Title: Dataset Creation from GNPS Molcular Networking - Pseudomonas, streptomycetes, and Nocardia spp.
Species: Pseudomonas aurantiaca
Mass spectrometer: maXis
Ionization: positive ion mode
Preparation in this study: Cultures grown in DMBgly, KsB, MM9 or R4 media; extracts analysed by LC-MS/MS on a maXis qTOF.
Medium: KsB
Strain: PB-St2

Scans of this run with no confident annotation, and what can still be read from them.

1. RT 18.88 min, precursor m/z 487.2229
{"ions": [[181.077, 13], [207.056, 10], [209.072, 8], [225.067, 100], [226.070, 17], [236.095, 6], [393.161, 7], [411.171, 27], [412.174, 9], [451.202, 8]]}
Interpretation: Best ion formula, uncertain: C29H31N2O5+. Confidence 0.63.
Assigned peaks: m/z 451.202 C29H27N2O3+ (loss of 2 H2O); m/z 411.171 C26H23N2O3+ (loss of C3H8O2); m/z 393.161 C26H21N2O2+ (loss of C3H10O3); m/z 225.067 C13H9N2O2+; m/z 209.072 C13H9N2O+; m/z 207.056 C13H7N2O+; m/z 181.077 C12H9N2+

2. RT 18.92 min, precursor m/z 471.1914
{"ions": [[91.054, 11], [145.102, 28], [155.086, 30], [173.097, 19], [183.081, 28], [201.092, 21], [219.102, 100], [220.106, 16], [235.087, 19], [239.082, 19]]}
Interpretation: Best ion formula, uncertain: C28H27N2O5+. Confidence 0.63.
Assigned peaks: m/z 239.082 C14H11N2O2+; m/z 235.087 C15H11N2O+; m/z 219.102 C13H15O3+; m/z 201.092 C13H13O2+; m/z 183.081 C13H11O+; m/z 173.097 C12H13O+; m/z 155.086 C12H11+; m/z 145.102 C11H13+; m/z 91.054 C7H7+

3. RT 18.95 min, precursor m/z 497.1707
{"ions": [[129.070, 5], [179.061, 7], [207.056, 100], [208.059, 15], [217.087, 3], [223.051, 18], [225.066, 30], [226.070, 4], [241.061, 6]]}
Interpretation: Tentative formulas, best first: C24H30N2NaO6S+, score 0.10.

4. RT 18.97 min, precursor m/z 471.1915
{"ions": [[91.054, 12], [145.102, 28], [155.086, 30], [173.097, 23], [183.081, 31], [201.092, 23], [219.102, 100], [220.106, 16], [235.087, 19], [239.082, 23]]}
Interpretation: Best ion formula, uncertain: C28H27N2O5+. Confidence 0.63.
Assigned peaks: m/z 239.082 C14H11N2O2+; m/z 235.087 C15H11N2O+; m/z 219.102 C13H15O3+; m/z 201.092 C13H13O2+; m/z 183.081 C13H11O+; m/z 173.097 C12H13O+; m/z 155.086 C12H11+; m/z 145.102 C11H13+; m/z 91.054 C7H7+

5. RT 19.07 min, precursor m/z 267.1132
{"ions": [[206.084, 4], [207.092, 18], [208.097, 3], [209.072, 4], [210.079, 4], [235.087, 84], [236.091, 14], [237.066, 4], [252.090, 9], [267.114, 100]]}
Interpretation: Likely formula C16H14N2O2 ([M+H]+, ion C16H15N2O2+). Confidence 0.85.
Assigned peaks: m/z 267.114 C16H15N2O2+ (precursor); m/z 252.090 C15H12N2O2+•; m/z 237.066 C14H9N2O2+ (loss of C2H6); m/z 235.087 C15H11N2O+ (loss of CH4O); m/z 209.072 C13H9N2O+ (loss of C3H6O); m/z 207.092 C14H11N2+ (loss of C2H4O2)

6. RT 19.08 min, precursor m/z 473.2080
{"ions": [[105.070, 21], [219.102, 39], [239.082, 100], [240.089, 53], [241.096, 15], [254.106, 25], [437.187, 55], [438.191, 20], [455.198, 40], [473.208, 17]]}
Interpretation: Likely formula C28H28N2O5 ([M+H]+, ion C28H29N2O5+). Confidence 0.80.
Assigned peaks: m/z 473.208 C28H29N2O5+ (precursor); m/z 455.198 C28H27N2O4+ (loss of H2O); m/z 437.187 C28H25N2O3+ (loss of 2 H2O); m/z 254.106 C15H14N2O2+•; m/z 241.096 C11H15NO5+•; m/z 240.089 C14H12N2O2+•; m/z 239.082 C14H11N2O2+; m/z 219.102 C13H15O3+; m/z 105.070 C8H9+

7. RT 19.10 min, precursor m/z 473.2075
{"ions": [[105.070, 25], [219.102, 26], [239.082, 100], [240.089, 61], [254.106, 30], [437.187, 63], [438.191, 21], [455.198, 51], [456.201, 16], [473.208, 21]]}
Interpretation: Likely formula C28H28N2O5 ([M+H]+, ion C28H29N2O5+). Confidence 0.80.
Assigned peaks: m/z 473.208 C28H29N2O5+ (precursor); m/z 455.198 C28H27N2O4+ (loss of H2O); m/z 437.187 C28H25N2O3+ (loss of 2 H2O); m/z 254.106 C15H14N2O2+•; m/z 240.089 C14H12N2O2+•; m/z 239.082 C14H11N2O2+; m/z 219.102 C13H15O3+; m/z 105.070 C8H9+

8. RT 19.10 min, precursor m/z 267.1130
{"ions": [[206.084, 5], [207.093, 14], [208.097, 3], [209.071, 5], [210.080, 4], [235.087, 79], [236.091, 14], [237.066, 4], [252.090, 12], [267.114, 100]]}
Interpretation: Likely formula C16H14N2O2 ([M+H]+, ion C16H15N2O2+). Confidence 0.85.
Assigned peaks: m/z 267.114 C16H15N2O2+ (precursor); m/z 252.090 C15H12N2O2+•; m/z 237.066 C14H9N2O2+ (loss of C2H6); m/z 235.087 C15H11N2O+ (loss of CH4O); m/z 209.071 C13H9N2O+ (loss of C3H6O); m/z 207.093 C14H11N2+ (loss of C2H4O2)

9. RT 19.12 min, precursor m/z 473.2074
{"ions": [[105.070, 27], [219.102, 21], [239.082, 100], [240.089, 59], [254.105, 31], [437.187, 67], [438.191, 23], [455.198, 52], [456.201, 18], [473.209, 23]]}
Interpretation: Likely formula C28H28N2O5 ([M+H]+, ion C28H29N2O5+). Confidence 0.80.
Assigned peaks: m/z 473.209 C28H29N2O5+ (precursor); m/z 455.198 C28H27N2O4+ (loss of H2O); m/z 437.187 C28H25N2O3+ (loss of 2 H2O); m/z 254.105 C15H14N2O2+•; m/z 240.089 C14H12N2O2+•; m/z 239.082 C14H11N2O2+; m/z 219.102 C13H15O3+; m/z 105.070 C8H9+

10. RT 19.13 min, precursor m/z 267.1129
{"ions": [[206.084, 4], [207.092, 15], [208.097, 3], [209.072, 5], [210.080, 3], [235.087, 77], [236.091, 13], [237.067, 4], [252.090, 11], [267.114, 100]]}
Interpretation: Likely formula C16H14N2O2 ([M+H]+, ion C16H15N2O2+). Confidence 0.85.
Assigned peaks: m/z 267.114 C16H15N2O2+ (precursor); m/z 252.090 C15H12N2O2+•; m/z 237.067 C14H9N2O2+ (loss of C2H6); m/z 235.087 C15H11N2O+ (loss of CH4O); m/z 209.072 C13H9N2O+ (loss of C3H6O); m/z 207.092 C14H11N2+ (loss of C2H4O2)

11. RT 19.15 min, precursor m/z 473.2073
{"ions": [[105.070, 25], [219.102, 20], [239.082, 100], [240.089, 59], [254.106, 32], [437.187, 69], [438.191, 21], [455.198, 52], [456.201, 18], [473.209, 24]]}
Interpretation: Likely formula C28H28N2O5 ([M+H]+, ion C28H29N2O5+). Confidence 0.80.
Assigned peaks: m/z 473.209 C28H29N2O5+ (precursor); m/z 455.198 C28H27N2O4+ (loss of H2O); m/z 437.187 C28H25N2O3+ (loss of 2 H2O); m/z 254.106 C15H14N2O2+•; m/z 240.089 C14H12N2O2+•; m/z 239.082 C14H11N2O2+; m/z 219.102 C13H15O3+; m/z 105.070 C8H9+

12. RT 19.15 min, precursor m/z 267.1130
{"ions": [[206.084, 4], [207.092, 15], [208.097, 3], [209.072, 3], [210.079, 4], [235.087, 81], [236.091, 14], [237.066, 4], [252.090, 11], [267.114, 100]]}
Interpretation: Likely formula C16H14N2O2 ([M+H]+, ion C16H15N2O2+). Confidence 0.85.
Assigned peaks: m/z 267.114 C16H15N2O2+ (precursor); m/z 252.090 C15H12N2O2+•; m/z 237.066 C14H9N2O2+ (loss of C2H6); m/z 235.087 C15H11N2O+ (loss of CH4O); m/z 207.092 C14H11N2+ (loss of C2H4O2)

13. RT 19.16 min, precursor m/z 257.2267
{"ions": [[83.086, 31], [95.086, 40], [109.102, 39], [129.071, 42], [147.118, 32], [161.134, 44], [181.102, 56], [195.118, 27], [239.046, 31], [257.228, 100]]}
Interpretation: Best ion formula, uncertain: C19H29+. Confidence 0.86.
Chance of each structure: Androstenol, CC12C=CCC1C1CCC3CC(O)CCC3(C)C1CC2 as [M+H-H2O]+ (0.07); CC12C=CCC1C1CC=C3CCCCC3(C)C1CC2 as [M+H]+ (0.04); Androstane-3,17-diol, CC12CCC3C(CCC4CC(O)CCC43C)C1CCC2O as [M+H-2H2O]+ (0.04); other (0.85)
Assigned peaks: m/z 257.228 C19H29+ (precursor); m/z 161.134 C12H17+ (loss of C7H12); m/z 147.118 C11H15+; m/z 129.071 C10H9+; m/z 109.102 C8H13+; m/z 95.086 C7H11+; m/z 83.086 C6H11+

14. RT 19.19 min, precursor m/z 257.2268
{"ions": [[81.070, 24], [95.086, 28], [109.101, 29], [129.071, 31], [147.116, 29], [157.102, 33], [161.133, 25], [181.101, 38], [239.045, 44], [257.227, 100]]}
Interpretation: Best ion formula, uncertain: C19H29+. Confidence 0.86.
Chance of each structure: Androstenol, CC12C=CCC1C1CCC3CC(O)CCC3(C)C1CC2 as [M+H-H2O]+ (0.07); CC12C=CCC1C1CC=C3CCCCC3(C)C1CC2 as [M+H]+ (0.04); Androstane-3,17-diol, CC12CCC3C(CCC4CC(O)CCC43C)C1CCC2O as [M+H-2H2O]+ (0.04); other (0.85)
Assigned peaks: m/z 257.227 C19H29+ (precursor); m/z 161.133 C12H17+ (loss of C7H12); m/z 157.102 C12H13+; m/z 147.116 C11H15+; m/z 129.071 C10H9+; m/z 109.101 C8H13+; m/z 95.086 C7H11+; m/z 81.070 C6H9+

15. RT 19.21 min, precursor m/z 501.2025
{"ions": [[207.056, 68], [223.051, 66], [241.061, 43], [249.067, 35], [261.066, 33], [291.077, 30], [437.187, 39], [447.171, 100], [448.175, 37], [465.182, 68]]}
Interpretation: Likely formula C29H28N2O6 ([M+H]+, ion C29H29N2O6+). Confidence 0.87.
Assigned peaks: m/z 465.182 C29H25N2O4+ (loss of 2 H2O); m/z 447.171 C29H23N2O3+ (loss of 3 H2O); m/z 437.187 C28H25N2O3+ (loss of CH2O2 + H2O); m/z 291.077 C17H11N2O3+; m/z 261.066 C16H9N2O2+; m/z 249.067 C15H9N2O2+; m/z 241.061 C13H9N2O3+; m/z 223.051 C13H7N2O2+; m/z 207.056 C13H7N2O+

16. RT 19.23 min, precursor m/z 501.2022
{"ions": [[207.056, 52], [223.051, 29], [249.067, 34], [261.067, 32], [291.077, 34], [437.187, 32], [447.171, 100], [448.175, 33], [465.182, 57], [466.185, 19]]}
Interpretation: Likely formula C29H28N2O6 ([M+H]+, ion C29H29N2O6+). Confidence 0.88.
Assigned peaks: m/z 465.182 C29H25N2O4+ (loss of 2 H2O); m/z 447.171 C29H23N2O3+ (loss of 3 H2O); m/z 437.187 C28H25N2O3+ (loss of CH2O2 + H2O); m/z 291.077 C17H11N2O3+; m/z 261.067 C16H9N2O2+; m/z 249.067 C15H9N2O2+; m/z 223.051 C13H7N2O2+; m/z 207.056 C13H7N2O+

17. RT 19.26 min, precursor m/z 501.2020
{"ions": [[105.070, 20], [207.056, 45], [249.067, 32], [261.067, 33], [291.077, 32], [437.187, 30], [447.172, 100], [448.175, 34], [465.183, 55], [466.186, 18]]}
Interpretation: Likely formula C29H28N2O6 ([M+H]+, ion C29H29N2O6+). Confidence 0.88.
Assigned peaks: m/z 465.183 C29H25N2O4+ (loss of 2 H2O); m/z 447.172 C29H23N2O3+ (loss of 3 H2O); m/z 437.187 C28H25N2O3+ (loss of CH2O2 + H2O); m/z 291.077 C17H11N2O3+; m/z 261.067 C16H9N2O2+; m/z 249.067 C15H9N2O2+; m/z 207.056 C13H7N2O+; m/z 105.070 C8H9+

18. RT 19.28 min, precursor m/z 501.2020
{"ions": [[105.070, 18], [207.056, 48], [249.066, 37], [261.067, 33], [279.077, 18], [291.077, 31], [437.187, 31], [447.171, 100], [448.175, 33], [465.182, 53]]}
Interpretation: Likely formula C29H28N2O6 ([M+H]+, ion C29H29N2O6+). Confidence 0.88.
Assigned peaks: m/z 465.182 C29H25N2O4+ (loss of 2 H2O); m/z 447.171 C29H23N2O3+ (loss of 3 H2O); m/z 437.187 C28H25N2O3+ (loss of CH2O2 + H2O); m/z 291.077 C17H11N2O3+; m/z 279.077 C16H11N2O3+; m/z 261.067 C16H9N2O2+; m/z 249.066 C15H9N2O2+; m/z 207.056 C13H7N2O+; m/z 105.070 C8H9+

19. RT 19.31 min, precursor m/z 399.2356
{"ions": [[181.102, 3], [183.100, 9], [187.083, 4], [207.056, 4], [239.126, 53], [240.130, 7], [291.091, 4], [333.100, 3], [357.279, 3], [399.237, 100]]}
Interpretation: Best ion formula, uncertain: C19H36NaO7+. Confidence 0.51.
Assigned peaks: m/z 399.237 C19H36NaO7+ (precursor); m/z 239.126 C11H20NaO4+; m/z 183.100 C8H16NaO3+; m/z 181.102 C14H13+

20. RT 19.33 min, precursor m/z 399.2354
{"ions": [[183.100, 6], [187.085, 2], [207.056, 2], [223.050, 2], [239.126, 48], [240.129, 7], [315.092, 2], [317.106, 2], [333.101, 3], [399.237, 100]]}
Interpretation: Best ion formula, uncertain: C19H36NaO7+. Confidence 0.51.
Assigned peaks: m/z 399.237 C19H36NaO7+ (precursor); m/z 239.126 C11H20NaO4+; m/z 183.100 C8H16NaO3+

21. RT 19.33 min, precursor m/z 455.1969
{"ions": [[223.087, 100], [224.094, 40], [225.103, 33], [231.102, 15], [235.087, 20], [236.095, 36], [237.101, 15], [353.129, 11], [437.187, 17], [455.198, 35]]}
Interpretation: Losses from the precursor: H2O to 437.187. Tentative formulas, best first: C28H27N2O4+, score 0.75. Top candidate: [M+H]+ of C28H26N2O4. Under C28H27N2O4+: assigned ions: 437.187 C28H25N2O3+, 353.129 C23H17N2O2+, 235.087 C15H11N2O+, 231.102 C14H15O3+, 225.103 C14H13N2O+, 223.087 C14H11N2O+.

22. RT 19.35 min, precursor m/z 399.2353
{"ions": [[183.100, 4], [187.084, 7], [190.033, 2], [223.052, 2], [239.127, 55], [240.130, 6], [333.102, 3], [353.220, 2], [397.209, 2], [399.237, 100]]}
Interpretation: Best ion formula, uncertain: C19H36NaO7+. Confidence 0.51.
Assigned peaks: m/z 399.237 C19H36NaO7+ (precursor); m/z 239.127 C11H20NaO4+; m/z 183.100 C8H16NaO3+

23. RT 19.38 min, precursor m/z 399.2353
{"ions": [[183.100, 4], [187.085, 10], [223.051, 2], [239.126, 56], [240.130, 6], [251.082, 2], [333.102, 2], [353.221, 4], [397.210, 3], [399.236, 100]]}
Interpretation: Best ion formula, uncertain: C19H36NaO7+. Confidence 0.51.
Assigned peaks: m/z 399.236 C19H36NaO7+ (precursor); m/z 239.126 C11H20NaO4+; m/z 183.100 C8H16NaO3+

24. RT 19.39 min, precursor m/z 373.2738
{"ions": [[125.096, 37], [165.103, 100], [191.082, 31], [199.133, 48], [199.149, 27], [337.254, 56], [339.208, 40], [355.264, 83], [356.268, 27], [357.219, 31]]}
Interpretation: Losses from the precursor: H2O to 355.264, 2 H2O to 337.254. Small ions: 165.103 C9H13N2O+, 125.096 C8H13O+.

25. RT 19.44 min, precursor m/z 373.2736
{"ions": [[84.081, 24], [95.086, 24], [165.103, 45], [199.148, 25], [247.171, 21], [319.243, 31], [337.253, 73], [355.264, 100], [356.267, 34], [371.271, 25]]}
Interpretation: Losses from the precursor: H2O to 355.264, 2 H2O to 337.253, 3 H2O to 319.243. Small ions: 165.103 C9H13N2O+, 95.086 C7H11+, 84.081 C5H10N+.

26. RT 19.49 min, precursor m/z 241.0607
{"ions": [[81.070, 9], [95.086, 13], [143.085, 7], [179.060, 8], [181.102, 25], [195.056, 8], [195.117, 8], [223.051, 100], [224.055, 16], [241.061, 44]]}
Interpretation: Likely formula C13H8N2O3 ([M+H]+, ion C13H9N2O3+). Likely class: Diazanaphthalenes. Confidence 0.90.
Chance of each structure for C13H8N2O3 [M+H]+: 2-Hydroxyphenanzine-1-Carboxylic acid, O=C(O)c1c2[nH]c3ccccc3nc-2ccc1=O (0.17); 6-hydroxyphenazine-1-carboxylic acid, O=C(O)c1cccc2nc3c(O)cccc3nc12 (0.16); 1,4-DPCA, O=C(O)c1c[nH]c2c(ccc3cccnc32)c1=O (0.07); other (0.60)
Assigned peaks: m/z 241.061 C13H9N2O3+ (precursor); m/z 223.051 C13H7N2O2+ (loss of H2O); m/z 195.056 C12H7N2O+ (loss of CH2O2); m/z 179.060 C12H7N2+ (loss of CH2O3)

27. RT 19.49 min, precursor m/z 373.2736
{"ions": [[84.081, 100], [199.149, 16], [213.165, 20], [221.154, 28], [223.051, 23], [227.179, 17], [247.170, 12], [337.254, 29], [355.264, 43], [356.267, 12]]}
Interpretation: Losses from the precursor: H2O to 355.264, 2 H2O to 337.254. Small ions: 84.081 C5H10N+.

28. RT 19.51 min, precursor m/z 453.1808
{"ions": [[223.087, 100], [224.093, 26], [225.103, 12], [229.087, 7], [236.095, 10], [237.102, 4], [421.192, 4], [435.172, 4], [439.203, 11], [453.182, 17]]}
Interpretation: Best ion formula, uncertain: C28H25N2O4+. Confidence 0.65.
Assigned peaks: m/z 453.182 C28H25N2O4+ (precursor); m/z 435.172 C28H23N2O3+ (loss of H2O); m/z 236.095 C15H12N2O+•; m/z 229.087 C14H13O3+; m/z 225.103 C14H13N2O+; m/z 223.087 C14H11N2O+

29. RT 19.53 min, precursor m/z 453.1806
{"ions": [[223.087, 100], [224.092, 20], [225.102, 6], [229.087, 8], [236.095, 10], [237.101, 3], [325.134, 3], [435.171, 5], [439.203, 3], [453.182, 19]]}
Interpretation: Best ion formula, uncertain: C28H25N2O4+. Confidence 0.65.
Assigned peaks: m/z 453.182 C28H25N2O4+ (precursor); m/z 435.171 C28H23N2O3+ (loss of H2O); m/z 236.095 C15H12N2O+•; m/z 229.087 C14H13O3+; m/z 225.102 C14H13N2O+; m/z 223.087 C14H11N2O+

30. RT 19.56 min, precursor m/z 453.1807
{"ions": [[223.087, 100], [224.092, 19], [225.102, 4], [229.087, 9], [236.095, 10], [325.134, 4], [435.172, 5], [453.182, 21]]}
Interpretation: Best ion formula, uncertain: C28H25N2O4+. Confidence 0.65.
Assigned peaks: m/z 453.182 C28H25N2O4+ (precursor); m/z 435.172 C28H23N2O3+ (loss of H2O); m/z 236.095 C15H12N2O+•; m/z 229.087 C14H13O3+; m/z 225.102 C14H13N2O+; m/z 223.087 C14H11N2O+
